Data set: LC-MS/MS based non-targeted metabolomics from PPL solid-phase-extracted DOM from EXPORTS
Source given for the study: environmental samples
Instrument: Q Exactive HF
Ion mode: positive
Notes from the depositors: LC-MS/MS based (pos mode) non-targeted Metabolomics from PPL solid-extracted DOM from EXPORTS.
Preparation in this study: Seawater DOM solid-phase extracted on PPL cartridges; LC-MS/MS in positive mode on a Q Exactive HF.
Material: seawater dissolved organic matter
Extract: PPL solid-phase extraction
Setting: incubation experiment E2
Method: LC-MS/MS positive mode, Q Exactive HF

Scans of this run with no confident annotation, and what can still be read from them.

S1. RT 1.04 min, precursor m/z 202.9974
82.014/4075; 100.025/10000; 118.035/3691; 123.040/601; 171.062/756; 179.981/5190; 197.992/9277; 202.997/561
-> Probably not a sample metabolite as such: magnesium adduct ion, MgC4H7N2O4S+. Estimated probability 0.50.

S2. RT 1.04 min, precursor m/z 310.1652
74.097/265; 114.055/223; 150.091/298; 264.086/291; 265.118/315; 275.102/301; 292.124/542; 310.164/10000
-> The ion is C16H24NO5+. This ion alone may not settle the call.

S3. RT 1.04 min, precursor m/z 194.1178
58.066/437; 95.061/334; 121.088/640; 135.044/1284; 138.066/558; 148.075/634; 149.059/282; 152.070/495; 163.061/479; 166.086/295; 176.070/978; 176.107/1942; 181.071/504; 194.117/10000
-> The ion is C11H16NO2+. A better scan would help confirm this. Estimated probability 0.97.
Assigned peaks: 58.066 C3H8N+ | 121.088 C8H11N+• | 135.044 C8H7O2+ | 166.086 C9H12NO2+ | 176.107 C11H14NO+ | 194.117 C11H16NO2+ precursor

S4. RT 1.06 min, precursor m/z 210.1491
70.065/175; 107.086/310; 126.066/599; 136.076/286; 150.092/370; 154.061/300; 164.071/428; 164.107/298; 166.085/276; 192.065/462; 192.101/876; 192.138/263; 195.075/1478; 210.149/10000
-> Ion formula probably C12H20NO2+.

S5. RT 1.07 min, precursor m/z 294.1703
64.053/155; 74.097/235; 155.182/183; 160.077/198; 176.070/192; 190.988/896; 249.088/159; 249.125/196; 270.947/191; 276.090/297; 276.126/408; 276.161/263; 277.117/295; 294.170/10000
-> Ion formula probably C16H24NO4+. A better scan would help confirm this.

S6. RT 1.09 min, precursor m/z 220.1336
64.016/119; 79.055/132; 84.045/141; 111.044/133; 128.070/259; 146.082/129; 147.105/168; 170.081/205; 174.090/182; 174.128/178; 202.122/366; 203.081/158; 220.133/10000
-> Likely formula C13H17NO2 ([M+H]+, ion C13H18NO2+).

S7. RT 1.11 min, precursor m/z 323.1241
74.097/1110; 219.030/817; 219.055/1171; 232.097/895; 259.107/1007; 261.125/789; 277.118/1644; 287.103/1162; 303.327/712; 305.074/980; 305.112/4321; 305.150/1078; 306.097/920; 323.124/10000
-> The ion is C15H19N2O6+.

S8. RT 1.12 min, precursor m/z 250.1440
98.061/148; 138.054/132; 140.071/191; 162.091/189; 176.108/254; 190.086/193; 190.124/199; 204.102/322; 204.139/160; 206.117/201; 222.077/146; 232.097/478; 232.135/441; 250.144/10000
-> The ion is C14H20NO3+. Estimated probability 1.00.
Assigned peaks: 98.061 C5H8NO+ | 138.054 C7H8NO2+ | 140.071 C7H10NO2+ | 162.091 C10H12NO+ | 176.108 C11H14NO+ | 190.086 C11H12NO2+ | 190.124 C12H16NO+ | 204.102 C12H14NO2+ | 204.139 C13H18NO+ | 206.117 C12H16NO2+ | 232.135 C14H18NO2+ | 250.144 C14H20NO3+ precursor

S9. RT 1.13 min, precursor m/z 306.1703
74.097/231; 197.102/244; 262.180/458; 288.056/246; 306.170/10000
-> Likely formula C17H23NO4 ([M+H]+, ion C17H24NO4+). Estimated probability 0.74.
Assigned peaks: 74.097 C4H12N+ | 262.180 C16H24NO2+ | 306.170 C17H24NO4+ precursor

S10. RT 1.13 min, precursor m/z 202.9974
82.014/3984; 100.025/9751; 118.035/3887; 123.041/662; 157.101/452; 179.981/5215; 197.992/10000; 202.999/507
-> Probably not a sample metabolite as such: magnesium adduct ion, MgC4H7N2O4S+. Estimated probability 0.50.

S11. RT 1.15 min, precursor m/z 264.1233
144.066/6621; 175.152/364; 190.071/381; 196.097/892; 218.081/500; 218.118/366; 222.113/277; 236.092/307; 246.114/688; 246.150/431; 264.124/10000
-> Likely formula C14H17NO4 ([M+H]+, ion C14H18NO4+). Estimated probability 0.73.
Assigned peaks: 144.066 C6H10NO3+ | 196.097 C10H14NO3+ | 218.081 C12H12NO3+ | 218.118 C13H16NO2+ | 222.113 C12H16NO3+ | 236.092 C12H14NO4+ | 246.114 C14H16NO3+ | 264.124 C14H18NO4+ precursor

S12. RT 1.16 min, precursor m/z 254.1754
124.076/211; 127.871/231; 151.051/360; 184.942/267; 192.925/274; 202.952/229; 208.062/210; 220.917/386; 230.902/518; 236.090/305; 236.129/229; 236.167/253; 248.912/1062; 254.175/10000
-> Ion formula probably C14H24NO3+. A better scan would help confirm this.

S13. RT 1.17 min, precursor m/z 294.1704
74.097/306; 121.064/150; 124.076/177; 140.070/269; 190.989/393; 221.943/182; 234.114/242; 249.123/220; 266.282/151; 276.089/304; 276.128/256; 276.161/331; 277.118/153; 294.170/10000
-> The ion is C16H24NO4+. A better scan would help confirm this.

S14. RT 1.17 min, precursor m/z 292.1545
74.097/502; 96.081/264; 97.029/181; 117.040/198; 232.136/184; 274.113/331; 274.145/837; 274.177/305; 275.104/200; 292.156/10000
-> Ion formula probably C16H22NO4+. Estimated probability 0.88.
Chance of each structure for C16H21NO4 [M+H]+: CC(=O)Oc1cccc(C2(O)CN3CCCCC3CO2)c1 (11%) | none of these (89%)
Assigned peaks: 74.097 C4H12N+ | 96.081 C6H10N+ | 97.029 C5H5O2+ | 274.145 C16H20NO3+ | 292.156 C16H22NO4+ precursor

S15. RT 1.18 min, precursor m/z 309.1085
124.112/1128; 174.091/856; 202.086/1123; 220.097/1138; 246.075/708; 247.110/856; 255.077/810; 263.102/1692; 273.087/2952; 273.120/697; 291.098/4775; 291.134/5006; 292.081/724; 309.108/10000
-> Likely formula C14H16N2O6 ([M+H]+, ion C14H17N2O6+). Estimated probability 0.75.
Chance of each structure for C14H16N2O6 [M+H]+: Indicaxanthin, O=C([O-])C1=CC(=CC=[N+]2CCCC2C(=O)O)CC(C(=O)O)N1 (15%) | O=CNC1=C(O)CC2C(=O)C(C(=O)O)C(O)N(C3CC3)C2=C1 (3%) | none of these (82%)
Assigned peaks: 124.112 C8H14N+ | 174.091 C11H12NO+ | 202.086 C12H12NO2+ | 220.097 C12H14NO3+ | 255.077 C14H11N2O3+ | 273.087 C14H13N2O4+ | 291.098 C14H15N2O5+ | 309.108 C14H17N2O6+ precursor

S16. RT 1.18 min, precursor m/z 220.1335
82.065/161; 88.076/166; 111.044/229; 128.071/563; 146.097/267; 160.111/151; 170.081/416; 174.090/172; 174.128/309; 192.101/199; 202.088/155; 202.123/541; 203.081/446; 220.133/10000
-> Likely formula C13H17NO2 ([M+H]+, ion C13H18NO2+). A better scan would help confirm this. Estimated probability 0.73.
Chance of each structure for C13H17NO2 [M+H]+: Pethidinic acid, CN1CCC(C(=O)O)(c2ccccc2)CC1 (17%) | none of these (83%)
Assigned peaks: 82.065 C5H8N+ | 88.076 C4H10NO+ | 111.044 C6H7O2+ | 128.071 C6H10NO2+ | 146.097 C10H12N+ | 174.128 C12H16N+ | 202.123 C13H16NO+ | 220.133 C13H18NO2+ precursor

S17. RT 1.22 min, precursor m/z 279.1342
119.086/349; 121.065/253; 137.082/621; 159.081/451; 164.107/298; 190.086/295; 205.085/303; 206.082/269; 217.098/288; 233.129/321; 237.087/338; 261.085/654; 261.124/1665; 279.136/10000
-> Likely formula C14H18N2O4 ([M+H]+, ion C14H19N2O4+). A better scan would help confirm this. Estimated probability 0.70.
Assigned peaks: 119.086 C9H11+ | 121.065 C8H9O+ | 137.082 C5H13O4+ | 159.081 C11H11O+ | 164.107 C10H14NO+ | 206.082 C11H12NO3+ | 217.098 C12H13N2O2+ | 233.129 C13H17N2O2+ | 237.087 C11H13N2O4+ | 261.124 C14H17N2O3+ | 279.136 C14H19N2O4+ precursor

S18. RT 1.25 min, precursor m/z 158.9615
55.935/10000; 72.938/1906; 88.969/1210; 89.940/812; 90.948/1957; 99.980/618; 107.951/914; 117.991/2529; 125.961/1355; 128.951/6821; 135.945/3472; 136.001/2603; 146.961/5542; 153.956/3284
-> Likely inorganic or metal-containing ion. Estimated probability 0.80.

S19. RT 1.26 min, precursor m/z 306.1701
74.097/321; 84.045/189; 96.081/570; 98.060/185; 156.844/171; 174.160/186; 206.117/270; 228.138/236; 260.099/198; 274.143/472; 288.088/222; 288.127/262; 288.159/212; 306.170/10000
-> Likely formula C17H23NO4 ([M+H]+, ion C17H24NO4+).

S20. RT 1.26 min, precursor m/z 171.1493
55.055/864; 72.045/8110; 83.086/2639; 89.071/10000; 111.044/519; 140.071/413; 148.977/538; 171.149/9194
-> Likely formula C9H18N2O ([M+H]+, ion C9H19N2O+). Estimated probability 0.89.
Chance of each structure for C9H18N2O [M+H]+: 3-Cyclohexyl-1,1-dimethylurea, CN(C)C(=O)NC1CCCCC1 (14%) | none of these (86%)
Assigned peaks: 55.055 C4H7+ | 72.045 C3H6NO+ | 83.086 C6H11+ | 89.071 C3H9N2O+ | 171.149 C9H19N2O+ precursor

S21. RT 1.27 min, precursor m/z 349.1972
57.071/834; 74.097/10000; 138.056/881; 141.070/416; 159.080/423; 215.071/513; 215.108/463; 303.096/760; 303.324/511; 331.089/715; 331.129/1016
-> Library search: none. Tentative formulas, best first: C15H29N2O7+ 0.21. Fragments with one fitting formula: 138.056 C7H8NO2+, 74.097 C4H12N+.

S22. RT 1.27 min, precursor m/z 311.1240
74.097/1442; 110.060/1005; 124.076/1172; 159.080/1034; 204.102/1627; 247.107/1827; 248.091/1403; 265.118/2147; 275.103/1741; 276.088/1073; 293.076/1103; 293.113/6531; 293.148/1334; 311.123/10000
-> Likely formula C14H18N2O6 ([M+H]+, ion C14H19N2O6+).

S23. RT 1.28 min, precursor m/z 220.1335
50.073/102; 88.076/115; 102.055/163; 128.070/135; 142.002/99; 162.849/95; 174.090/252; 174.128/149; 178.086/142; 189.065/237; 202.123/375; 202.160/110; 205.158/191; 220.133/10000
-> Ion formula probably C13H18NO2+.

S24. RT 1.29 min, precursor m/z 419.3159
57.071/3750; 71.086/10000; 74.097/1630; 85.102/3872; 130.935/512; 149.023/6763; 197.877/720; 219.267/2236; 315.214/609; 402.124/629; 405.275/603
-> Likely formula C26H42O4 ([M+H]+, ion C26H43O4+). Class: Benzene and substituted derivatives. Estimated probability 0.95.
Chance of each structure for C26H42O4 [M+H]+: Diisononyl phthalate, CC(C)CCCCCCOC(=O)c1ccccc1C(=O)OCCCCCCC(C)C (30%) | Bis(3,5,5-trimethylhexyl) phthalate, CC(CCOC(=O)c1ccccc1C(=O)OCCC(C)CC(C)(C)C)CC(C)(C)C (5%) | bis(2,4-dimethylheptyl) benzene-1,2-dicarboxylate, CCCC(C)CC(C)COC(=O)c1ccccc1C(=O)OCC(C)CC(C)CCC (3%) | none of these (62%)
Assigned peaks: 57.071 C4H9+ | 71.086 C5H11+ | 85.102 C6H13+ | 149.023 C8H5O3+

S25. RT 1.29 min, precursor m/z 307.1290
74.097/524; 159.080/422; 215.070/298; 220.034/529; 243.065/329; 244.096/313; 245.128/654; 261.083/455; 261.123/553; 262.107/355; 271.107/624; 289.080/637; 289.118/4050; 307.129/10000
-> The ion is C15H19N2O5+. A better scan would help confirm this.

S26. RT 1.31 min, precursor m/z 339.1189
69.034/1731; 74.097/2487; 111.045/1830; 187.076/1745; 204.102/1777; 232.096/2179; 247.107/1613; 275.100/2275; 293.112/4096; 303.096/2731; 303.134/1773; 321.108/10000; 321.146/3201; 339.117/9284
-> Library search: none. No confident formula. Fragments with one fitting formula: 111.045 C6H7O2+, 74.097 C4H12N+, 69.034 C4H5O+.

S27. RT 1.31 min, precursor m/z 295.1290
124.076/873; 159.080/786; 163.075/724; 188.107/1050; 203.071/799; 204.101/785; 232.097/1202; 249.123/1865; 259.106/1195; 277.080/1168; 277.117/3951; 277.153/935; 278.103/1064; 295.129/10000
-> Likely formula C14H18N2O5 ([M+H]+, ion C14H19N2O5+). A better scan would help confirm this. Estimated probability 0.78.
Assigned peaks: 124.076 C7H10NO+ | 159.080 C11H11O+ | 163.075 C10H11O2+ | 188.107 C12H14NO+ | 203.071 C12H11O3+ | 232.097 C13H14NO3+ | 249.123 C13H17N2O3+ | 278.103 C14H16NO5+ | 295.129 C14H19N2O5+ precursor

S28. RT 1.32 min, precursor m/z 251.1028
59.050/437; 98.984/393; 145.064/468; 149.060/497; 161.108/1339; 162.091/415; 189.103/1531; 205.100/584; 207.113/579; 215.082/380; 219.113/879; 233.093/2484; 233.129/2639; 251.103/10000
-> The ion is C12H15N2O4+. May be an in-source fragment. Estimated probability 0.95.
Assigned peaks: 59.050 C3H7O+ | 145.064 C10H9O+ | 149.060 C9H9O2+ | 161.108 C10H13N2+ | 162.091 C10H12NO+ | 189.103 C11H13N2O+ | 207.113 C11H15N2O2+ | 215.082 C12H11N2O2+ | 233.093 C12H13N2O3+ | 251.103 C12H15N2O4+ precursor

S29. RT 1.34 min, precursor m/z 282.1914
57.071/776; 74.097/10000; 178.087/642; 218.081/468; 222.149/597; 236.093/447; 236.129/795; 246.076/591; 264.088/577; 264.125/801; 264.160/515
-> Ion formula probably C12H28NO6+. A better scan would help confirm this. Estimated probability 0.80.
Assigned peaks: 57.071 C4H9+ | 74.097 C4H12N+
